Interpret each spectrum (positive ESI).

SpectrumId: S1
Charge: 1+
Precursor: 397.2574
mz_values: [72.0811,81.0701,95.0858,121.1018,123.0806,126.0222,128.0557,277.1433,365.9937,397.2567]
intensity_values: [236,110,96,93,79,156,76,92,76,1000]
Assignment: Tentative composition C20H38NaO6+. This ion alone may not settle the call. Eluted at 3.1 min.

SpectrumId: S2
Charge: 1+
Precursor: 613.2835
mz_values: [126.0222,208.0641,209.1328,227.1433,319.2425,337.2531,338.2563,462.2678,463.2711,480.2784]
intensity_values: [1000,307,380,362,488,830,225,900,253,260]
annotation: ["C2H8NO3S+","C7H14NO4S+",null,"C16H19O+",null,null,null,null,null,null]
Assignment: Tentatively 3-Sulfocholyltaurine, CC(CCC(=O)NCCS(=O)(=O)O)C1CCC2C3C(O)CC4CC(OS(=O)(=O)O)CCC4(C)C3CC(O)C12C or a related isomer (C26H45NO10S2, [M+NH4]+). Estimated probability 0.52. Eluted at 3.1 min.
Structure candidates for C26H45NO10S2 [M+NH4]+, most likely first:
  3-Sulfocholyltaurine, CC(CCC(=O)NCCS(=O)(=O)O)C1CCC2C3C(O)CC4CC(OS(=O)(=O)O)CCC4(C)C3CC(O)C12C (36%)
  CC(CCC(=O)NCCS(=O)(=O)O)C1CCC2C3C(OS(=O)(=O)O)CC4CC(O)CCC4(C)C3CC(O)C12C (10%)
  other (54%)

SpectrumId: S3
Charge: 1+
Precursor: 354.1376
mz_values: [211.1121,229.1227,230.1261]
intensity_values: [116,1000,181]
annotation: ["C15H15O+","C15H17O2+",null]
Assignment: Tentative composition C17H24NO5S+. Estimated probability 0.57. Eluted at 3.1 min.

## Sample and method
Sample origin: Mus musculus
MS platform: Q Exactive
Material: feces
Method: C18 positive mode DDA Q Exactive
Title: Maternal Infant Mouse Antibiotics
